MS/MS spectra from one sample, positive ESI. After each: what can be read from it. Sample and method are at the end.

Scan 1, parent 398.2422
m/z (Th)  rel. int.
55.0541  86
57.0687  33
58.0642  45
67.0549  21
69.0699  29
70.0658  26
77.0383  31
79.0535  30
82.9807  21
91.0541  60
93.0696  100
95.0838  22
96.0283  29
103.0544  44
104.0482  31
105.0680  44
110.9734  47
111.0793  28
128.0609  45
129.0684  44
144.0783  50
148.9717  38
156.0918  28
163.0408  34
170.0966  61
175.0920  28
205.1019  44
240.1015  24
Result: Tentative composition C21H33N3NaO3+. Another ion of the same compound would help confirm this. Confidence 0.70. RT 1.2 min.

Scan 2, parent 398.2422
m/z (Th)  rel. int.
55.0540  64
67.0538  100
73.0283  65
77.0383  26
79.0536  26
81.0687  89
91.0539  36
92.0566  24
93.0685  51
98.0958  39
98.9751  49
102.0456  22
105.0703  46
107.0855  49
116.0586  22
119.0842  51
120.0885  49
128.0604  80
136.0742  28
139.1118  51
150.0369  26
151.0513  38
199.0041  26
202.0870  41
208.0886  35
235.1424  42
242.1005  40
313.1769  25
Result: Small ions: 73.0283 C3H5O2+, 67.0538 C5H7+, 55.0540 C4H7+. Formula: undetermined. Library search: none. RT 1.2 min.

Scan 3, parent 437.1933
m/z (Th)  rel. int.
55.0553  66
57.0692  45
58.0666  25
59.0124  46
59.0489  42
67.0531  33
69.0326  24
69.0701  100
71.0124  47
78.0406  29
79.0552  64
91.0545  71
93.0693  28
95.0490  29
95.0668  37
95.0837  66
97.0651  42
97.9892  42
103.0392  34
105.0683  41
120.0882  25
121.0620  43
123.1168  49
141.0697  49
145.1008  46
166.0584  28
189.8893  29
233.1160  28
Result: Small ions: 141.0697 C11H9+, 91.0545 C7H7+, 69.0701 C5H9+. Formula: undetermined. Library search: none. RT 1.3 min.

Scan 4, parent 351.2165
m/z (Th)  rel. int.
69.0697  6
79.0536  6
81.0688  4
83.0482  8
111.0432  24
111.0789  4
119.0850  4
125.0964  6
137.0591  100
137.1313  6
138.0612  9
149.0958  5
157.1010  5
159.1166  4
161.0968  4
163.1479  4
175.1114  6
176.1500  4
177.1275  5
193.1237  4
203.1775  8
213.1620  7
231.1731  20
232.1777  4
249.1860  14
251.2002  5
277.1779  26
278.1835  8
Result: Likely formula C20H30O5 ([M+H]+, ion C20H31O5+). Confidence 0.77. RT 1.0 min.

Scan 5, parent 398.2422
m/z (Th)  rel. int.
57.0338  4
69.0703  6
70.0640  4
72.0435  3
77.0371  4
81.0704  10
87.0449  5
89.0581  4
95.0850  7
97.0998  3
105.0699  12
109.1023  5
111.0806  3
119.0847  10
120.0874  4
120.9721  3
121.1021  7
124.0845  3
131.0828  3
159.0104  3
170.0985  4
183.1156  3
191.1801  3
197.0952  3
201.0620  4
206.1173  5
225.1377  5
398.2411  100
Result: Small ions: 119.0847 C9H11+, 105.0699 C8H9+, 81.0704 C6H9+. Formula: undetermined. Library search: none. RT 1.3 min.

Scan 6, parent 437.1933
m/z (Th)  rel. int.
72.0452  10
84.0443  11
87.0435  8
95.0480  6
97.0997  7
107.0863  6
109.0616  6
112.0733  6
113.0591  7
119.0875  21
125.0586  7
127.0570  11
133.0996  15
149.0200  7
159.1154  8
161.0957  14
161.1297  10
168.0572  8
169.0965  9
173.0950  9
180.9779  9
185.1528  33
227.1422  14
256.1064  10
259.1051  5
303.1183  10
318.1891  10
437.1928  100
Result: Tentatively Eplerenone, COC(=O)C1CC2=CC(=O)CCC2(C)C23OC2CC2(C)C(CCC24CCC(=O)O4)C13 (C24H30O6, [M+Na]+). Confidence 0.56. RT 1.3 min.
Candidates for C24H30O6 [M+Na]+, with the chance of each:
- Eplerenone, COC(=O)C1CC2=CC(=O)CCC2(C)C23OC2CC2(C)C(CCC24CCC(=O)O4)C13 (56%)
- something else (44%)

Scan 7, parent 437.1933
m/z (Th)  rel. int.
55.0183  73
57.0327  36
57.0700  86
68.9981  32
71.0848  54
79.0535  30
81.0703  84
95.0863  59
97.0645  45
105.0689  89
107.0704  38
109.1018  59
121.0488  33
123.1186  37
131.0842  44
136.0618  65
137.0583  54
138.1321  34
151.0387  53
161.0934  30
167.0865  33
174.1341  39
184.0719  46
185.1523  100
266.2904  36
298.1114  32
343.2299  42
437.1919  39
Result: Small ions: 105.0689 C8H9+, 81.0703 C6H9+, 57.0700 C4H9+. Ranked ion formulas (unconfirmed): C22H25N6O4+ (score 0.14, explains 83%). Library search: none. RT 1.3 min.

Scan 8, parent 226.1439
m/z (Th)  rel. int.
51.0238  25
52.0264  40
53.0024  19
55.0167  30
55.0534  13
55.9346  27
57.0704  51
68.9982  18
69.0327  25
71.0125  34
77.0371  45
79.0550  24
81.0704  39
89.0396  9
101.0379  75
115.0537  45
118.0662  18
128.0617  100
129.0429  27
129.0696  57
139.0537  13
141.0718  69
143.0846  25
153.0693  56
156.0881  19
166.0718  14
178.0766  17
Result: Fragments: 129.0696 C10H9+, 115.0537 C9H7+, 101.0379 C8H5+, 81.0704 C6H9+, 71.0125 C3H3O2+, 57.0704 C4H9+. Tentative composition C12H20NO3+. Confidence 0.86. RT 1.0 min.

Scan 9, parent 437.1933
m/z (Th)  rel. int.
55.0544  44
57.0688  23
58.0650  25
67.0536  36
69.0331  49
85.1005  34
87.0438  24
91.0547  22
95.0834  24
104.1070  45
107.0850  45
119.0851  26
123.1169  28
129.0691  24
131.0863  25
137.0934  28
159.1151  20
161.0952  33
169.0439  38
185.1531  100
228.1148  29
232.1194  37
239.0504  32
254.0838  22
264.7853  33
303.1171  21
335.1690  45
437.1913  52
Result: Tentative composition C24H30NaO6+. This scan alone may not settle the call. Confidence 0.83. RT 1.3 min.
Candidates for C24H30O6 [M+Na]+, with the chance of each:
- Eplerenone, COC(=O)C1CC2=CC(=O)CCC2(C)C23OC2CC2(C)C(CCC24CCC(=O)O4)C13 (23%)
- something else (77%)

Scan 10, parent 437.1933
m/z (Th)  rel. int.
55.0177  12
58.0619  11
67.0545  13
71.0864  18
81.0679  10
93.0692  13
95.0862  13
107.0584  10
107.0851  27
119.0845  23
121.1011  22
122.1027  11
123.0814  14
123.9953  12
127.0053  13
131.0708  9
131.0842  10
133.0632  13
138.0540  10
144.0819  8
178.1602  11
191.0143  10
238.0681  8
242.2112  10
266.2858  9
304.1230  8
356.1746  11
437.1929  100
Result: Tentatively Eplerenone, COC(=O)C1CC2=CC(=O)CCC2(C)C23OC2CC2(C)C(CCC24CCC(=O)O4)C13 (C24H30O6, [M+Na]+). This scan alone may not settle the call. Confidence 0.53. RT 1.3 min.
Candidates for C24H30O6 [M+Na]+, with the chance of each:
- Eplerenone, COC(=O)C1CC2=CC(=O)CCC2(C)C23OC2CC2(C)C(CCC24CCC(=O)O4)C13 (53%)
- something else (47%)

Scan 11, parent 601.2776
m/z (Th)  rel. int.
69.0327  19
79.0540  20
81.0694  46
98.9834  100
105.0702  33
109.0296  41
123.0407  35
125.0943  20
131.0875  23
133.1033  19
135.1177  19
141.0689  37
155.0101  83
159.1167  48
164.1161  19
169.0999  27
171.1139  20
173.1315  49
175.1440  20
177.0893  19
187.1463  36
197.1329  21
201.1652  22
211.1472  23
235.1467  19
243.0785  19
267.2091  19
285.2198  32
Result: Tentatively the lipid LPI 20:5 (C29H47O12P, [M+H-H2O]+). This scan alone may not settle the call. Confidence 0.69. RT 1.4 min.

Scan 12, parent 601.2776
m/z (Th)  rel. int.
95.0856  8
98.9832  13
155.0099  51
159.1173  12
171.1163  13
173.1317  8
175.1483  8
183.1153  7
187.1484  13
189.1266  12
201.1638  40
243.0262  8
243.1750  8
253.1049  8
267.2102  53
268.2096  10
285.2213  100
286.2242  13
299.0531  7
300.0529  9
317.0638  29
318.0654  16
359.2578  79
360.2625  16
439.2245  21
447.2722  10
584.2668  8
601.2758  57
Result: Precursor loses C6H10O5 to 439.2245. Assigned ions: 439.2245 C23H36O6P+, 359.2578 C23H35O3+, 285.2213 C20H29O+, 267.2102 C20H27+, 201.1638 C15H21+, 155.0099 C3H8O5P+. Probably LPI 20:5, C29H47O12P, as [M+H-H2O]+. Confidence 0.74. RT 1.3 min.

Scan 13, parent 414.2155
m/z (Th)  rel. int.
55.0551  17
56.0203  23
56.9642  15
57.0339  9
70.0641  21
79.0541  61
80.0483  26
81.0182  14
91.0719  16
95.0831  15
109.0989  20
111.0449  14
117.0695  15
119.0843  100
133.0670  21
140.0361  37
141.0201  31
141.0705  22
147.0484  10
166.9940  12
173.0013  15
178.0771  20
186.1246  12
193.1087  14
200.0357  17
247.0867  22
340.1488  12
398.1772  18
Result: Small ions: 141.0705 C11H9+, 117.0695 C9H9+, 79.0541 C6H7+. Formula: undetermined. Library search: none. RT 1.1 min.

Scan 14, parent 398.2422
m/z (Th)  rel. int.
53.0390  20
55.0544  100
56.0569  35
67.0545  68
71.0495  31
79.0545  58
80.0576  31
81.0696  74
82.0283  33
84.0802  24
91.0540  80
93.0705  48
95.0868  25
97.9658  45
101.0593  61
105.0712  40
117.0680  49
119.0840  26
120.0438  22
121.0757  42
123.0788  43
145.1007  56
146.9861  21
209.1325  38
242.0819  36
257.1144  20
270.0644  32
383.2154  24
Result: Small ions: 91.0540 C7H7+, 81.0696 C6H9+, 55.0544 C4H7+. Formula: undetermined. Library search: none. RT 1.2 min.

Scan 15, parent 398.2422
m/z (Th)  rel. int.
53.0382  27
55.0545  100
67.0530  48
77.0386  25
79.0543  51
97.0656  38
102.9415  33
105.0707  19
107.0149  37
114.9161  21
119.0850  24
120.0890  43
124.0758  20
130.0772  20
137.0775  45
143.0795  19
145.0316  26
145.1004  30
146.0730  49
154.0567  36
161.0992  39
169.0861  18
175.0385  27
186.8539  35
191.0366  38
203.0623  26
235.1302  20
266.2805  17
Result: Small ions: 97.0656 C6H9O+, 79.0543 C6H7+, 55.0545 C4H7+. Formula: undetermined. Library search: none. RT 1.3 min.

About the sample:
Sample origin: Tunicata
MS platform: 6545 Q-TOF LC/MS
Preparation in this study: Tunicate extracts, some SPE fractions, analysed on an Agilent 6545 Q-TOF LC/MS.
Material: tunicate
Method: Agilent 6545 Q-TOF LC/MS
Data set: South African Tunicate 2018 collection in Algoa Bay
